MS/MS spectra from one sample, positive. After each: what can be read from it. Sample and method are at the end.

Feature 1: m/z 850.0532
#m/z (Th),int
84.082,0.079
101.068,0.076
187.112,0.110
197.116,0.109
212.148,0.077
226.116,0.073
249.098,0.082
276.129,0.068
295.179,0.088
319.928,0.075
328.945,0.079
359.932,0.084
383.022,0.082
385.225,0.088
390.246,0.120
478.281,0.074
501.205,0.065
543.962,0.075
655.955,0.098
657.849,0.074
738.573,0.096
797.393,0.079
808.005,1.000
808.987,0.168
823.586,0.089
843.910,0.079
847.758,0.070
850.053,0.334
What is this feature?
Precursor loses C3H6 to 808.005. Low-mass fragments fit 84.082 C5H10N+. It comes off at 3.2 min.

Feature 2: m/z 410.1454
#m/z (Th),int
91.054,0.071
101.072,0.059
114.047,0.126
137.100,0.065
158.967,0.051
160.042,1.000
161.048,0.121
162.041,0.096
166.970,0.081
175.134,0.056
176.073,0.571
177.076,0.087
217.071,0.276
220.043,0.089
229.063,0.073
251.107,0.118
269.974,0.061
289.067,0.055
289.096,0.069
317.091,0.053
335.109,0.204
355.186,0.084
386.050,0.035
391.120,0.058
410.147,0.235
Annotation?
Precursor loses C2H5NO2 to 335.109. Low-mass fragments fit 101.072 C4H9N2O+. It comes off at 3.0 min.

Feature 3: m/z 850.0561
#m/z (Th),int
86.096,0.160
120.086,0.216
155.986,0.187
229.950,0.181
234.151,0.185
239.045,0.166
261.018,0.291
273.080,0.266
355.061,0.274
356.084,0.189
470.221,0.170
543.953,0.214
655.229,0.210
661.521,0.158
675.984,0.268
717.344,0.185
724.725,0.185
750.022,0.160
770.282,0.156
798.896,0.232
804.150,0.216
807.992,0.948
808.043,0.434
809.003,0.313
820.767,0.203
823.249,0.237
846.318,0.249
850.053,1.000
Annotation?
Precursor loses C2H2O to 808.043. Low-mass fragments fit 86.096 C5H12N+. It comes off at 3.9 min.

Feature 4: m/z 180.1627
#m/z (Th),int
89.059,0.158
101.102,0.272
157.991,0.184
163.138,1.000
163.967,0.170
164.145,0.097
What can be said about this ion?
Low-mass fragments fit 164.145 C11H18N+. It comes off at 2.9 min.

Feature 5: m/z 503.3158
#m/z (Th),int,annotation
104.052,0.193,
133.086,1.000,C6H13O3+ (piece *CCOCCOCCO)
176.102,0.124,
177.119,0.364,
178.117,0.147,
221.138,0.071,C10H21O5+ (piece *CCOCCOCCOCCOCCO)
223.170,0.093,C14H23O2+
246.013,0.088,
265.160,0.245,C19H21O+
280.094,0.100,
302.161,0.136,
309.180,0.069,
312.961,0.102,
337.895,0.138,
371.803,0.147,
388.287,0.148,
397.986,0.091,
459.281,0.098,C20H43O11+ (C2H4O lost)
459.315,0.090,
What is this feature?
[M+H]+ of C22H46O12, probably undecaethylene glycol, OCCOCCOCCOCCOCCOCCOCCOCCOCCOCCOCCO. Class: Organooxygen compounds. A better scan would help confirm this. (p = 0.89). It comes off at 2.8 min.
Candidates for C22H46O12 [M+H]+, with the chance of each: undecaethylene glycol, OCCOCCOCCOCCOCCOCCOCCOCCOCCOCCOCCO, p=0.89 | something else, p=0.11

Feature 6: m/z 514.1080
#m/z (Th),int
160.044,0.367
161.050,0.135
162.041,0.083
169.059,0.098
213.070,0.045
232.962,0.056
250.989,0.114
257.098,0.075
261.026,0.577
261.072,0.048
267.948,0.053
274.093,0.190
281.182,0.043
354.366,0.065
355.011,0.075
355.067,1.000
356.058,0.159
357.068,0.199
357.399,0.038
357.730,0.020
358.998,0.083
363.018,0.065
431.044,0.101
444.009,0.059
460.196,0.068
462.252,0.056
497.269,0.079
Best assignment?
Tentative formulas, best first: C21H24NO12S+ (86% of fragment height). It comes off at 3.8 min.

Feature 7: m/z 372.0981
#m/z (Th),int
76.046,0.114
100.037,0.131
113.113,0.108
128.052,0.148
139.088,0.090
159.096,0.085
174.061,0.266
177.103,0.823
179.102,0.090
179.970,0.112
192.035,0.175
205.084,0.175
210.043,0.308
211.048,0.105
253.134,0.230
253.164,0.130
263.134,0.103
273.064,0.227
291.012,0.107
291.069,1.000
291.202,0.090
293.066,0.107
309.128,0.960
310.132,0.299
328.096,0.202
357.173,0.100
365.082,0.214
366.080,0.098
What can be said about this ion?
Tentative formulas, best first: C16H17F3N3O2S+ (80% of fragment height). If right, neutral C16H16F3N3O2S, [M+H]+. Assuming C16H17F3N3O2S+: main product ions: 273.064 C15H8F3N2+, 263.134 C15H17F2N2+, 179.970 C3F2N3O2S+, 159.096 C7H15N2S+, 100.037 C2H5F3N+. It comes off at 3.0 min.

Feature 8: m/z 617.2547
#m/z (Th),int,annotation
174.059,0.157,C7H12NO2S+
177.104,0.035,
263.122,0.078,
309.127,1.000,
310.130,0.136,
311.126,0.045,
Identity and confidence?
Composition C30H41N4O6S2+; not identified further. A better scan would help confirm this. (p = 0.94). It comes off at 2.9 min.
Candidates for C15H20N2O3S [2M+H]+, with the chance of each: benzylpenilloic acid, CC1(C)SC(CNC(=O)Cc2ccccc2)NC1C(=O)O, p=0.30 | something else, p=0.70

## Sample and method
Species: Homo sapiens
Instrument: maXis
Study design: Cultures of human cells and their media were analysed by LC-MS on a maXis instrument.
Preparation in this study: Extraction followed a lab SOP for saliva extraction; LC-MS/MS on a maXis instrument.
Run details: material: cell culture; method: maXis
Project: Human cell cultures
